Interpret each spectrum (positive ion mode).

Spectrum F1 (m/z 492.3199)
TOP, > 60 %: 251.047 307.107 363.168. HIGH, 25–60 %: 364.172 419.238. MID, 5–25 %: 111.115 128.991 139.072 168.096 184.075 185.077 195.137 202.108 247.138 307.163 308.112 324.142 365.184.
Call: Best ion formula, uncertain: C30H42N3O3+. This scan alone may not settle the call. tR 8.3 min.

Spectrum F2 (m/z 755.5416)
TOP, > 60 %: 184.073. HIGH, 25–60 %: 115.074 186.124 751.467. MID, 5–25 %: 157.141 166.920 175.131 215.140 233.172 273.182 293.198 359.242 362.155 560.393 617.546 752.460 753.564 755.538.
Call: Unknown. tR 9.7 min.

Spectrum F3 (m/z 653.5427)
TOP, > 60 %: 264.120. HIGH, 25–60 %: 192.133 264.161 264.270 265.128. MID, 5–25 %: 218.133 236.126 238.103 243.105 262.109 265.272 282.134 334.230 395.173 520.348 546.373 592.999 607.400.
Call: Best ion formula, uncertain: C38H73N2O6+. This ion alone may not settle the call. Much of the strong signal is not assigned to this ion. tR 11.4 min.

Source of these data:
Study organism: Homo sapiens
MS platform: maXis
Preparation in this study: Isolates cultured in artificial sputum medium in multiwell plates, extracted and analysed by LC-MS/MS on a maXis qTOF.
Medium: artificial sputum medium
Material: culture
Data set: CF Strains ASM Media
Tags: Cystic Fibrosis, isolates, pathogen
Repository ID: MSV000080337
